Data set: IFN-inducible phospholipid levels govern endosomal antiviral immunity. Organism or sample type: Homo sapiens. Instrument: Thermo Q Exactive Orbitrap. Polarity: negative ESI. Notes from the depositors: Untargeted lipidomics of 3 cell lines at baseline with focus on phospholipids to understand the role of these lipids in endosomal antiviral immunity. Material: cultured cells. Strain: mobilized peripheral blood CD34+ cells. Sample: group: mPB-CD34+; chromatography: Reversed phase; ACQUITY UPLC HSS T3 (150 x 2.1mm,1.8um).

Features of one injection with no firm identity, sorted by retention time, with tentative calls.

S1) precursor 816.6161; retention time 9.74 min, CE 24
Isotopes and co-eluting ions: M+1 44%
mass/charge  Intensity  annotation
92.0796  226
207.9249  211
279.2341  999  C18H31O2-
281.2496  535  C18H33O2-
335.2592  204  C21H35O3-
461.2593  215
502.9529  206
756.5986  421
What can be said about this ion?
Ion C45H87NO9P-, likely [M+HCOO]- of C44H86NO7P; structure open. Class: Glycerophospholipids. This scan alone may not settle the call.

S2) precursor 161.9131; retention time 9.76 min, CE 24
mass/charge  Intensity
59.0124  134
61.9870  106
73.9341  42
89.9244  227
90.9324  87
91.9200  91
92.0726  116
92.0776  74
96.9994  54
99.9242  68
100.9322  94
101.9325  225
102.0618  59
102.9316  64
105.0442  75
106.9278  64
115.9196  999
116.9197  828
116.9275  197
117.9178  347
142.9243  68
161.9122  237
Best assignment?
Reads as inorganic or metal-containing ion.

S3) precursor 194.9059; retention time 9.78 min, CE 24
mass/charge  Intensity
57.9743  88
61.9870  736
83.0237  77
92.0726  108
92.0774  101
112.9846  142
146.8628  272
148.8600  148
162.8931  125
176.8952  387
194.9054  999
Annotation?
Reads as inorganic or metal-containing ion.

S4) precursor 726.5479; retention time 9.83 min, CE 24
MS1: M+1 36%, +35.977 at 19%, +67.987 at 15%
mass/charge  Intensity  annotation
85.9152  194
189.9339  213
279.2337  999  C18H31O2-
459.2139  268
548.2100  239
What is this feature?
Probably PE O-36:3, C41H78NO7P, as [M-H]-.

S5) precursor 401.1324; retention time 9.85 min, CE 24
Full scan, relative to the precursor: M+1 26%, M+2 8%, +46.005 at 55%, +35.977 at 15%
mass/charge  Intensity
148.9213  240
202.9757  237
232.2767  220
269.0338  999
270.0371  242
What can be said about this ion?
Ranked ion formulas (unconfirmed): C17H26N2O5PS- (score 0.10, explains 51%).

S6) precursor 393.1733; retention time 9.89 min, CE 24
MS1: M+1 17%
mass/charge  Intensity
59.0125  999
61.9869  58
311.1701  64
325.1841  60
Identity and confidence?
Best ion formula, uncertain: C19H30NaO5S-. Another ion of the same compound would help confirm this.

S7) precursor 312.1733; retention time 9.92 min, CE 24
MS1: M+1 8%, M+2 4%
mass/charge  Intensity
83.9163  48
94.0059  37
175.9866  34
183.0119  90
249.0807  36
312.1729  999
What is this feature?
Best ion formula, uncertain: C17H27O3S-. The selected precursor is its M+1 isotope peak.

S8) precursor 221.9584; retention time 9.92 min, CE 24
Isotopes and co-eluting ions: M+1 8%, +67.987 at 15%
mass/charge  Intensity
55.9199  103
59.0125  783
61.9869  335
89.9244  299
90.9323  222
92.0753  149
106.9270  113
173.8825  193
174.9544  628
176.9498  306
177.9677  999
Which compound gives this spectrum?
Reads as inorganic or metal-containing ion.

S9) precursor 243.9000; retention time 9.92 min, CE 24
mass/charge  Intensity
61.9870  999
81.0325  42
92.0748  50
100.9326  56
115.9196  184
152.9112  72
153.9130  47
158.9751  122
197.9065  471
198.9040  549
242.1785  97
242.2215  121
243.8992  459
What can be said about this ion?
Reads as inorganic or metal-containing ion.

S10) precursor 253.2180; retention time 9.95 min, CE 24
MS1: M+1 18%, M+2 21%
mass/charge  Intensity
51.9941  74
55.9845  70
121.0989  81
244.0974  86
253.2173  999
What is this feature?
Best ion formula, uncertain: C16H29O2-.

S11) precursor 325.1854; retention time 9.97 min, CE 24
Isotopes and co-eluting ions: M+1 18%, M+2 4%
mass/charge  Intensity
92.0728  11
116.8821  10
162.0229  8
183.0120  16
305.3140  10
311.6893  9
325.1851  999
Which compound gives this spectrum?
The ion is C18H29O3S-. This scan alone may not settle the call.

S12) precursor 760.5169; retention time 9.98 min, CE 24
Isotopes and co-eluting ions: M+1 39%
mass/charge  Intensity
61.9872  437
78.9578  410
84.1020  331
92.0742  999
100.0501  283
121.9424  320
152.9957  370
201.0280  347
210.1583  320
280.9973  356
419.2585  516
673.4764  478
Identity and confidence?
Best ion formula, uncertain: C40H75NO10P-.

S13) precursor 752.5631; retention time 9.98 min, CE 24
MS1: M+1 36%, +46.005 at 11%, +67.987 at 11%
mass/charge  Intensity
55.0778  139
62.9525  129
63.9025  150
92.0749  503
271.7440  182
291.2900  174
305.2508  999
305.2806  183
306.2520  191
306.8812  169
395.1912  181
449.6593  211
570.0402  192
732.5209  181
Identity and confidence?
Best ion formula, uncertain: C43H79NO7P-. Much of the strong signal is not assigned to this ion.

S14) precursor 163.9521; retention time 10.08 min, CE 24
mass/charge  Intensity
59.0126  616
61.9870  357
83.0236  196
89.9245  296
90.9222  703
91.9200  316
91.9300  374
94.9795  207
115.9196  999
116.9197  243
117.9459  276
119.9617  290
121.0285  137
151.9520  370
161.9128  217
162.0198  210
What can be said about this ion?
Reads as inorganic or metal-containing ion.

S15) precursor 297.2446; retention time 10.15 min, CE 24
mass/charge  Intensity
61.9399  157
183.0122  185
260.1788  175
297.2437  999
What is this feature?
Best ion formula, uncertain: C18H33O3-. The spectrum may be mixed.

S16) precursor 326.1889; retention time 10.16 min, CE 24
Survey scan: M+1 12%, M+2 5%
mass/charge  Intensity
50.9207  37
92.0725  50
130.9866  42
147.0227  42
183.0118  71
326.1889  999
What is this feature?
The ion is C18H29O3S-. The selected precursor is its M+1 isotope peak.

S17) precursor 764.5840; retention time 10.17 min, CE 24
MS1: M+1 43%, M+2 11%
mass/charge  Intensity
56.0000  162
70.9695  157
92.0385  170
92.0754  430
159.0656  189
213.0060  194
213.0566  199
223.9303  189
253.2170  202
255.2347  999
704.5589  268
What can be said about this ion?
Best ion formula, uncertain: C41H83NO9P-. This scan alone may not settle the call.

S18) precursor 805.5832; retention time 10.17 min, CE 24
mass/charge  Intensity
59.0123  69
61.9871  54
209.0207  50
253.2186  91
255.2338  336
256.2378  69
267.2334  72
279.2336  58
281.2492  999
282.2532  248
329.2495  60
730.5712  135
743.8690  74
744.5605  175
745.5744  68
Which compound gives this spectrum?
The ion is C43H83NO10P-. Class: Glycerophospholipids. The selected precursor is its M+1 isotope peak. The spectrum may be mixed.

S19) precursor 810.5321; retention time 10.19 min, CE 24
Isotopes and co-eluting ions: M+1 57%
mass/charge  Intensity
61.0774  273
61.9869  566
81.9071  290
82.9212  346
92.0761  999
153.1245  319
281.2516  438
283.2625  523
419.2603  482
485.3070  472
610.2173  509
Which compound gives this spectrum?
Best ion formula, uncertain: C44H77NO10P-.

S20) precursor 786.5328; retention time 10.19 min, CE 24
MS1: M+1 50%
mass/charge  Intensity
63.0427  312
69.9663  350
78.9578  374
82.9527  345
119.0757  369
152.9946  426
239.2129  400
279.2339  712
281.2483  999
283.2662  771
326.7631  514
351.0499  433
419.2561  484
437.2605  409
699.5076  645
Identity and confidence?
The ion is C42H77NO10P-. This scan alone may not settle the call.

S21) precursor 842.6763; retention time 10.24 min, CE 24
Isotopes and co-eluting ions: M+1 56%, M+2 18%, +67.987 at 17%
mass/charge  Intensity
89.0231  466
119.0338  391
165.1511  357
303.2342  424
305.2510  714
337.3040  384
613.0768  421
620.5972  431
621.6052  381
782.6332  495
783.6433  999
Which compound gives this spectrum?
Best ion formula, uncertain: C48H92NO10-.

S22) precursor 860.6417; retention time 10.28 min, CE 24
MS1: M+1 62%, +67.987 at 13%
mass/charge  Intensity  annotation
61.9870  460
78.0295  173
92.0712  204  C3H10NO2-
92.0764  226
150.9413  191
186.2124  184
281.2495  999  C18H33O2-
311.2960  291  C20H39O2-
723.2706  245
768.9324  230
Annotation?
Best ion formula, uncertain: C47H91NO10P-.
